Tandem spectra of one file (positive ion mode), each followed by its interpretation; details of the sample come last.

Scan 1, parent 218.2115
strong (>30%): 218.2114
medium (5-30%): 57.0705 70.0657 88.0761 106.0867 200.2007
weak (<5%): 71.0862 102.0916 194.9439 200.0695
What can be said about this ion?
Likely formula C12H27NO2 ([M+H]+, ion C12H28NO2+). Likely class: Organonitrogen compounds. Elutes at 4.0 min.
Peaks:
57.0705 C4H9+
70.0657 C4H8N+
71.0862 C5H11+
88.0761 C4H10NO+
102.0916 C5H12NO+
106.0867 C4H12NO2+
200.2007 C12H26NO+ (loss of H2O)
218.2114 C12H28NO2+ (precursor)
Ranked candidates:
2-[2-hydroxyethyl(octyl)amino]ethanol, CCCCCCCCN(CCO)CCO as [M+H]+, p=30%
Dodecanoic acid, CCCCCCCCCCCC(=O)O as [M+NH4]+, p=7%
none of these, p=63%

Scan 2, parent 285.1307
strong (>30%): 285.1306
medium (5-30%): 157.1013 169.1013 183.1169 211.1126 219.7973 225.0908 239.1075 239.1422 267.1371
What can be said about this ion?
Ion formula probably C12H22NaO6+. Another ion of the same compound would help confirm this. Elutes at 4.3 min.

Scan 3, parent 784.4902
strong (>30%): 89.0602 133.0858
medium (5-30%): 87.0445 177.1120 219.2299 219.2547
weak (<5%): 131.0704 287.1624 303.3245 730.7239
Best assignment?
[M+NH4]+ of C34H70O18, probably HO-PEG17-OH, OCCOCCOCCOCCOCCOCCOCCOCCOCCOCCOCCOCCOCCOCCOCCOCCOCCO. Likely class: Organooxygen compounds. Elutes at 4.5 min.
Peaks:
87.0445 C4H7O2+
89.0602 C4H9O2+
131.0704 C6H11O3+
133.0858 C6H13O3+
177.1120 C8H17O4+
Ranked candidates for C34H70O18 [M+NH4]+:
HO-PEG17-OH, OCCOCCOCCOCCOCCOCCOCCOCCOCCOCCOCCOCCOCCOCCOCCOCCOCCO, p=85%
none of these, p=15%

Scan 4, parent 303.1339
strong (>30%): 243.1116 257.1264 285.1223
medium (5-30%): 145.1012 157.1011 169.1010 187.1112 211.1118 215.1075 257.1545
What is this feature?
Likely formula C16H18N2O4 ([M+H]+, ion C16H19N2O4+). Elutes at 4.5 min.

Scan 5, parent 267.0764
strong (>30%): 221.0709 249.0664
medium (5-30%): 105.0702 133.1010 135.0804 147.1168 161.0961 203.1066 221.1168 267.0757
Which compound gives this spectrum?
Ion formula probably C15H11N2O3+. Elutes at 4.5 min.
Peaks:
221.0709 C14H9N2O+ (loss of CH2O2)
249.0664 C15H9N2O2+ (loss of H2O)
267.0757 C15H11N2O3+ (precursor)

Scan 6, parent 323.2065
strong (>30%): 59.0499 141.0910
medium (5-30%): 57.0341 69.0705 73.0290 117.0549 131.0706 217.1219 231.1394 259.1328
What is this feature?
Likely formula C15H30O7 ([M+H]+, ion C15H31O7+). Elutes at 4.6 min.
Peaks:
57.0341 C3H5O+
59.0499 C3H7O+
69.0705 C5H9+
73.0290 C3H5O2+
117.0549 C5H9O3+
131.0706 C6H11O3+
141.0910 C8H13O2+

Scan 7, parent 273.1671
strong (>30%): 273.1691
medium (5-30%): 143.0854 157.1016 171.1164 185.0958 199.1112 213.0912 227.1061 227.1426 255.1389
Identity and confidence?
Small ions: 157.1016 C12H13+, 143.0854 C11H11+. No formula scored well. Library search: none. Elutes at 4.8 min.

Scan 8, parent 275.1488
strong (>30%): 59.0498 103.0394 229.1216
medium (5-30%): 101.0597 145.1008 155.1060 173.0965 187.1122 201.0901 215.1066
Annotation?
Ion formula probably C13H23O6+. Elutes at 5.0 min.
Peaks:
59.0498 C3H7O+
101.0597 C5H9O2+
103.0394 C4H7O3+
145.1008 C11H13+
155.1060 C9H15O2+
173.0965 C12H13O+

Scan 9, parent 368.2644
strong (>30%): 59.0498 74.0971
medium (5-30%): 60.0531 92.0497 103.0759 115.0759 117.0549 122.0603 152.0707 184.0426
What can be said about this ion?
Ion formula probably C17H38NO7+. Elutes at 5.0 min.
Peaks:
59.0498 C3H7O+
74.0971 C4H12N+
92.0497 C6H6N+
103.0759 C5H11O2+
115.0759 C6H11O2+
117.0549 C5H9O3+
122.0603 C7H8NO+
152.0707 C8H10NO2+

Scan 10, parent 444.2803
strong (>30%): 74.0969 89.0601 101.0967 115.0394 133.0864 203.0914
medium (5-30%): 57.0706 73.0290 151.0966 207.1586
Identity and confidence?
Ion formula probably C19H42NO10+. Elutes at 5.4 min.
Peaks:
57.0706 C4H9+
73.0290 C3H5O2+
89.0601 C4H9O2+
101.0967 C6H13O+
115.0394 C5H7O3+
133.0864 C6H13O3+
151.0966 C6H15O4+
203.0914 C9H15O5+
207.1586 C10H23O4+

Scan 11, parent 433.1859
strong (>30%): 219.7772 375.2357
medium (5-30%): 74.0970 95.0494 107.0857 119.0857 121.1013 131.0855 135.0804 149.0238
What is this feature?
Ion formula probably C23H29O8+. This spectrum alone may not be enough to confirm it. Elutes at 5.4 min.
Peaks:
95.0494 C6H7O+
107.0857 C8H11+
119.0857 C9H11+
121.1013 C9H13+
131.0855 C10H11+
135.0804 C9H11O+
149.0238 C8H5O3+

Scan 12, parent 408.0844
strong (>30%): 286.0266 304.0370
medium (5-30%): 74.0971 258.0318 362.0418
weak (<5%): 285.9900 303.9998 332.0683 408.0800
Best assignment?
[M+H]+ of C19H18ClNO7; best candidate, uncertain: CCOC(=O)c1c(COCC(=O)O)nc(C)c(C(=O)O)c1-c1ccccc1Cl. Likely class: Benzene and substituted derivatives. Elutes at 5.4 min.
Peaks:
74.0971 C4H12N+
258.0318 C14H9ClNO2+
286.0266 C15H9ClNO3+
304.0370 C15H11ClNO4+
408.0800 C19H19ClNO7+ (precursor)
Ranked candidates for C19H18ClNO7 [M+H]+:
CCOC(=O)c1c(COCC(=O)O)nc(C)c(C(=O)O)c1-c1ccccc1Cl, p=68%
CCOC(=O)c1c(C)nc(CO)c(C(=O)OCC(=O)O)c1-c1ccccc1Cl (in silico), p=3%
none of these, p=29%

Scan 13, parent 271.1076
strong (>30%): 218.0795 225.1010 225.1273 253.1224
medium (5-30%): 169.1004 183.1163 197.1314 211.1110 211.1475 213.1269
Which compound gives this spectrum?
Composition C15H15N2O3+; not identified further. Another ion of the same compound would help confirm this. Elutes at 5.5 min.

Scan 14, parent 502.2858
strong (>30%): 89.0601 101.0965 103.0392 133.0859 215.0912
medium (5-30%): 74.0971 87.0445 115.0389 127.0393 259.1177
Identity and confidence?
Ion formula probably C21H44NO12+. Elutes at 5.7 min.
Peaks:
87.0445 C4H7O2+
89.0601 C4H9O2+
101.0965 C6H13O+
103.0392 C4H7O3+
115.0389 C5H7O3+
127.0393 C6H7O3+
133.0859 C6H13O3+
215.0912 C10H15O5+
259.1177 C12H19O6+

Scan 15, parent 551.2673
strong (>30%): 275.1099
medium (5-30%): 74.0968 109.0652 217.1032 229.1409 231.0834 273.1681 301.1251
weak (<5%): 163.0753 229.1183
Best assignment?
Small ions: 109.0652 C7H9O+, 74.0968 C4H12N+. No formula scored well. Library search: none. Elutes at 5.8 min.

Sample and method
Source given for the study: environmental samples
MS platform: Q Exactive HF
Study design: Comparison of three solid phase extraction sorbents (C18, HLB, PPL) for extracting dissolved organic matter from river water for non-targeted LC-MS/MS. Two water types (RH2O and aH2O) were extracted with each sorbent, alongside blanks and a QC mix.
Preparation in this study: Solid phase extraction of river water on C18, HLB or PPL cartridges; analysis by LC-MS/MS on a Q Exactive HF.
Run details: material: river water dissolved organic matter; extract: C18 solid phase extraction
Dataset: Optimization of Solid Phase Extraction for non-targeted LC-MS/MS analysis of river dissolved organic matter
